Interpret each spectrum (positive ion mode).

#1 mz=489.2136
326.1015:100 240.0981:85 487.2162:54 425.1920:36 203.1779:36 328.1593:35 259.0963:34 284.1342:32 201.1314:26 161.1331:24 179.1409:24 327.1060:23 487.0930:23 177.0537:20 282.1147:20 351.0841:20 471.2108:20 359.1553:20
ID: Best ion formula, uncertain: C26H33O9+. This scan alone may not settle the call. Observed at 2.6 min.

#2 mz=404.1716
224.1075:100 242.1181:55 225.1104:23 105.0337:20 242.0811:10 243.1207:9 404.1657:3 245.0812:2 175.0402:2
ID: [M+H]+ of C21H25NO7; a weak lead is O=C(NCC(OC1OC(CO)C(O)C(O)C1O)c1ccccc1)c1ccccc1 or something close to it. (p = 0.69). Observed at 2.6 min.
Peak assignments: m/z 105.0337 C7H5O+; m/z 224.1075 C15H14NO+ loss of C6H12O6; m/z 242.0811 C14H12NO3+ loss of C7H14O4; m/z 242.1181 C15H16NO2+ loss of C6H10O5; m/z 404.1657 C21H26NO7+ precursor
Chance of each structure for C21H25NO7 [M+H]+: O=C(NCC(OC1OC(CO)C(O)C(O)C1O)c1ccccc1)c1ccccc1: 0.69; not listed: 0.31

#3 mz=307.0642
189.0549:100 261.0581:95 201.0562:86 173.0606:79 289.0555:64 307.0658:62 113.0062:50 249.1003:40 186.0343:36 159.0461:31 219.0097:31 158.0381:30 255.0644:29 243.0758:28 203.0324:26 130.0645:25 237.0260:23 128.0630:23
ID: Precursor loses CH2O2 to 261.0581. Formula: undetermined. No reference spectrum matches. Observed at 2.6 min.

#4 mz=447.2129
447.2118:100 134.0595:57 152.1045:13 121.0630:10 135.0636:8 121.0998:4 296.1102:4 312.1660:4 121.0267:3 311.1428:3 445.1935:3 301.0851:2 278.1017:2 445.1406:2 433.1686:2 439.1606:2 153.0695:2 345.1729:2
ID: C23H31N2O7+; most likely C23H30N2O7 as [M+H]+. No structure assigned. Likely class: Benzene and substituted derivatives. This scan alone may not settle the call. (p = 0.92). Observed at 2.7 min.
Peak assignments: m/z 134.0595 C8H8NO+; m/z 278.1017 C14H16NO5+ loss of C9H15NO2; m/z 301.0851 C20H13O3+ loss of C3H18N2O4; m/z 447.2118 C23H31N2O7+ precursor
Chance of each structure for C23H30N2O7 [M+H]+: CNCCc1ccc(OC2OC(COC(=O)c3ccccc3NC)C(O)C(O)C2O)cc1 (in silico): 0.16; not listed: 0.84

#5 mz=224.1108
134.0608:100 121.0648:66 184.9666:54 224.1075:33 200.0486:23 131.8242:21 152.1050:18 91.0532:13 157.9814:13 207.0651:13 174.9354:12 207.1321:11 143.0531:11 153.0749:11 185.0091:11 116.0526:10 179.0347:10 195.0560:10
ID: C12H18NOS+; most likely C12H17NOS as [M+H]+. No structure assigned. (p = 0.84). Observed at 2.7 min.
Peak assignments: m/z 91.0532 C7H7+ loss of C5H11NOS; m/z 116.0526 C5H10NS+ loss of C7H8O; m/z 121.0648 C8H9O+ loss of C4H9NS; m/z 134.0608 C8H8NO+ loss of C4H10S; m/z 143.0531 C7H11OS+ loss of C5H7N

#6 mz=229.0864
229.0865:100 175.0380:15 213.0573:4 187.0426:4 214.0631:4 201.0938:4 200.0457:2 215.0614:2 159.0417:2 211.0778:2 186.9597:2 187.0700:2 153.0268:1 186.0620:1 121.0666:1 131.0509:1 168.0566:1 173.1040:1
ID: C14H13O3+; most likely C14H12O3 as [M+H]+. No structure assigned. Likely class: Coumarins and derivatives. This scan alone may not settle the call. (p = 0.80). Observed at 2.7 min.
Peak assignments: m/z 175.0380 C10H7O3+ loss of C4H6; m/z 200.0457 C12H8O3+•; m/z 214.0631 C13H10O3+•; m/z 229.0865 C14H13O3+ precursor
Chance of each structure for C14H12O3 [M+H]+: Seselin, CC1(C)C=Cc2c(ccc3ccc(=O)oc23)O1: 0.08; angenomalin, C=C(C)C1Cc2c(ccc3ccc(=O)oc23)O1: 0.07; not listed: 0.85

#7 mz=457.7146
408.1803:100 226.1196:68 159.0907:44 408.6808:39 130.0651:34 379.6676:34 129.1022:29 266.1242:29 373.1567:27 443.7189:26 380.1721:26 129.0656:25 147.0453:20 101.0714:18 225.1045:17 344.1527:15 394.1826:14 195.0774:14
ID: Precursor loses C6H6 to 379.6676. Low-mass fragments fit 130.0651 C9H8N+, 129.1022 C6H13N2O+, 129.0656 C5H9N2O2+, 101.0714 C4H9N2O+. Possible markers: 130.0651 (indole methylene). Formula: undetermined. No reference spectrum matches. Observed at 2.7 min.

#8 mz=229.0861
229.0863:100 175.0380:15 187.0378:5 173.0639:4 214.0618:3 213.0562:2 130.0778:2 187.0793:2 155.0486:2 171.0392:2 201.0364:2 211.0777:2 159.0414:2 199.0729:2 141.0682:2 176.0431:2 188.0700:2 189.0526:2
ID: The ion is C14H13O3+. Observed at 2.7 min.

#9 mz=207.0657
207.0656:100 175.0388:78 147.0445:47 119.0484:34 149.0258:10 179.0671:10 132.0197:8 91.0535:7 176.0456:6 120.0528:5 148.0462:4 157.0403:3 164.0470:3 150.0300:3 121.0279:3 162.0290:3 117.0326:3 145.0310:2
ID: The ion is C11H11O4+. Likely class: Cinnamic acids and derivatives. This scan alone may not settle the call. (p = 0.98). Observed at 2.8 min.
Peak assignments: m/z 91.0535 C7H7+ loss of C4H4O4; m/z 119.0484 C8H7O+ loss of C3H4O3; m/z 147.0445 C9H7O2+ loss of C2H4O2; m/z 175.0388 C10H7O3+ loss of CH4O; m/z 207.0656 C11H11O4+ precursor

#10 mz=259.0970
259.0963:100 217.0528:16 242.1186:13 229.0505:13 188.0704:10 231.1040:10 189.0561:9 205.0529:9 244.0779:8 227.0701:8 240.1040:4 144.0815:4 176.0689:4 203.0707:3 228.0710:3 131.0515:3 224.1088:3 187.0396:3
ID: The ion is C15H15O4+. Observed at 2.8 min.

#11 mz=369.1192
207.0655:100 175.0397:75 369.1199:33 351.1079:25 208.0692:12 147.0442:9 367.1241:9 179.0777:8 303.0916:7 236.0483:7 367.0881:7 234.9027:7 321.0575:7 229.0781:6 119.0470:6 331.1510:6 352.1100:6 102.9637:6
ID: C17H21O9+; most likely C17H20O9 as [M+H]+. No structure assigned. Likely class: Cinnamic acids and derivatives. (p = 0.83). Observed at 2.8 min.
Peak assignments: m/z 147.0442 C9H7O2+; m/z 175.0397 C10H7O3+ loss of C7H14O6; m/z 207.0655 C11H11O4+ loss of C6H10O5; m/z 351.1079 C17H19O8+ loss of H2O; m/z 369.1199 C17H21O9+ precursor

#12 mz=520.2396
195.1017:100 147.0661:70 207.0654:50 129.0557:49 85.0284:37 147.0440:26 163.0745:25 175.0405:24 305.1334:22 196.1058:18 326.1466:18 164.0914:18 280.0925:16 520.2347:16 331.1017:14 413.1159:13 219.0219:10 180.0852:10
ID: C23H38NO12+; most likely C23H34O12 as [M+NH4]+. No structure assigned. This scan alone may not settle the call. (p = 0.77). Observed at 2.8 min.
Peak assignments: m/z 85.0284 C4H5O2+; m/z 147.0440 C9H7O2+; m/z 147.0661 C6H11O4+; m/z 163.0745 C10H11O2+; m/z 164.0914 C6H14NO4+; m/z 195.1017 C11H15O3+; m/z 207.0654 C11H11O4+; m/z 331.1017 C14H19O9+ loss of C9H19NO3; m/z 520.2347 C23H38NO12+ precursor
Chance of each structure for C23H34O12 [M+NH4]+: C=CCc1cc(OC)c(OC2OC(COC3OC(C)C(O)C(O)C3O)C(O)C(O)C2O)c(OC)c1: 0.27; CC=Cc1cc(OC)c(OC2OC(COC3OC(C)C(O)C(O)C3O)C(O)C(O)C2O)c(OC)c1: 0.05; not listed: 0.68

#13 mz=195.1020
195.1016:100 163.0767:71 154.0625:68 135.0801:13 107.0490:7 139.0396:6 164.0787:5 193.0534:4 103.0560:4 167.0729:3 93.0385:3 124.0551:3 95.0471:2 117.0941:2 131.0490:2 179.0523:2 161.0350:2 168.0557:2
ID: The ion is C11H15O3+. This scan alone may not settle the call. (p = 0.98). Observed at 2.8 min.
Peak assignments: m/z 107.0490 C7H7O+ loss of C4H8O2; m/z 135.0801 C9H11O+ loss of C2H4O2; m/z 139.0396 C7H7O3+ loss of C4H8; m/z 154.0625 C8H10O3+•; m/z 195.1016 C11H15O3+ precursor

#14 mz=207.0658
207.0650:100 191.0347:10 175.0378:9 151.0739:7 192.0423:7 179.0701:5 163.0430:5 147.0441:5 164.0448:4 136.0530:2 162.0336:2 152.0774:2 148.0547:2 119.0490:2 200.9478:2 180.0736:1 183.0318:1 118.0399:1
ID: The ion is C11H11O4+. This scan alone may not settle the call. Observed at 2.8 min.

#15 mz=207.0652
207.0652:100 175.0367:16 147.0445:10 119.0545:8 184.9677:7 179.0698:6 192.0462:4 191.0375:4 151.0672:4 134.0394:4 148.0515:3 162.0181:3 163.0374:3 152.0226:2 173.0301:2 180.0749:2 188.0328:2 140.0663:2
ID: The ion is C11H11O4+. Observed at 2.8 min.

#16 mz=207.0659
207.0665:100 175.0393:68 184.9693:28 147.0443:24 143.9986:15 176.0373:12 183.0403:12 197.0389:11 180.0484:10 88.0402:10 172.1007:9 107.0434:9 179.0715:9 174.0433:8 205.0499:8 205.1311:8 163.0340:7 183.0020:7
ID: The ion is C11H11O4+. Observed at 2.9 min.

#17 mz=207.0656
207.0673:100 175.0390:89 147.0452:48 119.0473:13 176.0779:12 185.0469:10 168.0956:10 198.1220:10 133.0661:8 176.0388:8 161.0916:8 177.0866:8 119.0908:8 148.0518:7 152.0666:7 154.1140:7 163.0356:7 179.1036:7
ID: Precursor loses CH4O to 175.0390. Low-mass fragments fit 161.0916 C6H13N2O3+. Formula: undetermined. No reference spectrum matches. Observed at 2.9 min.

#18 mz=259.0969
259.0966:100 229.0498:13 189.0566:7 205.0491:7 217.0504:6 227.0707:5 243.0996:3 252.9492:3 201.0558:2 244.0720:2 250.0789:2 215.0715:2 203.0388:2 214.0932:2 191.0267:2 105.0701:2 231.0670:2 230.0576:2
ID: C15H15O4+; most likely C15H14O4 as [M+H]+. No structure assigned. (p = 0.71). Observed at 2.9 min.
Peak assignments: m/z 105.0701 C8H9+ loss of C7H6O4; m/z 205.0491 C11H9O4+ loss of C4H6; m/z 217.0504 C12H9O4+ loss of C3H6; m/z 227.0707 C14H11O3+ loss of CH4O; m/z 229.0498 C13H9O4+ loss of C2H6; m/z 230.0576 C13H10O4+•; m/z 244.0720 C14H12O4+•; m/z 259.0966 C15H15O4+ precursor

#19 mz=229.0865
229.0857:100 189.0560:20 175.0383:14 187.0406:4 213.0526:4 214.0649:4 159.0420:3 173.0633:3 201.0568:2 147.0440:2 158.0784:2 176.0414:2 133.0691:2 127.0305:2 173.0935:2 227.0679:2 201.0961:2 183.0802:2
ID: The ion is C14H13O3+. Observed at 3.0 min.

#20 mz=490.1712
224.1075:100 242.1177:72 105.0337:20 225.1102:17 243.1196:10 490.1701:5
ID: Best ion formula, uncertain: C24H28NO10+. (p = 0.77). Observed at 3.0 min.
Peak assignments: m/z 105.0337 C7H5O+; m/z 224.1075 C15H14NO+; m/z 242.1177 C15H16NO2+; m/z 490.1701 C24H28NO10+ precursor

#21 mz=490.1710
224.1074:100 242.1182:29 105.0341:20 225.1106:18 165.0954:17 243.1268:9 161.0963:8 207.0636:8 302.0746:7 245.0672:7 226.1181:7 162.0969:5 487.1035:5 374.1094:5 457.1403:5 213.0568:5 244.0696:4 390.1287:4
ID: C24H28NO10+; most likely C24H27NO10 as [M+H]+. No structure assigned. This scan alone may not settle the call. (p = 0.72). Observed at 3.0 min.
Peak assignments: m/z 105.0341 C7H5O+; m/z 161.0963 C11H13O+; m/z 224.1074 C15H14NO+; m/z 242.1182 C15H16NO2+; m/z 374.1094 C15H20NO10+ loss of C9H8
Chance of each structure for C24H27NO10 [M+H]+: O=C(O)CC(=O)OCC1OC(OC(CNC(=O)c2ccccc2)c2ccccc2)C(O)C(O)C1O (in silico): 0.14; not listed: 0.86

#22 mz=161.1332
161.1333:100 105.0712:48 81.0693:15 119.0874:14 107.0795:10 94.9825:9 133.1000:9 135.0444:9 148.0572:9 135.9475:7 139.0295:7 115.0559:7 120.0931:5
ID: The ion is C12H17+. This scan alone may not settle the call. Observed at 3.0 min.

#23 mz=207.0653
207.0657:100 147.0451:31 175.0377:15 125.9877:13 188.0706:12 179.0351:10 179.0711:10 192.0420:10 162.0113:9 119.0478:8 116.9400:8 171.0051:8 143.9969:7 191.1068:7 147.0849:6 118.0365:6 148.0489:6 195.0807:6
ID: The ion is C11H11O4+. May be an in-source fragment. Observed at 3.0 min.

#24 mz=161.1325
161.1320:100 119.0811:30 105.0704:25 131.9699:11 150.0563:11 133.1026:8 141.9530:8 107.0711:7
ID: The ion is C12H17+. This scan alone may not settle the call. Observed at 3.0 min.

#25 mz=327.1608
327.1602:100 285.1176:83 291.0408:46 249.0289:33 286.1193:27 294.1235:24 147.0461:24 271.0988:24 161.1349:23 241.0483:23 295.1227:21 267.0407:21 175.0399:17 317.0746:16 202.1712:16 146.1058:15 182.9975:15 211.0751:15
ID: The ion is C20H23O4+. This scan alone may not settle the call. Much of the strong signal is not assigned to this ion. Observed at 3.0 min.

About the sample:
Sample origin: Citrus sinensis
MS platform: maXis 4G
Preparation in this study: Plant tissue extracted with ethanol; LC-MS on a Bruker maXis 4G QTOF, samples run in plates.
Genotype: rootstock: Sour Orange
Strain: Parson Brown
Health: Survivor
Material: Roots
Hlb disease rating: 2
Study: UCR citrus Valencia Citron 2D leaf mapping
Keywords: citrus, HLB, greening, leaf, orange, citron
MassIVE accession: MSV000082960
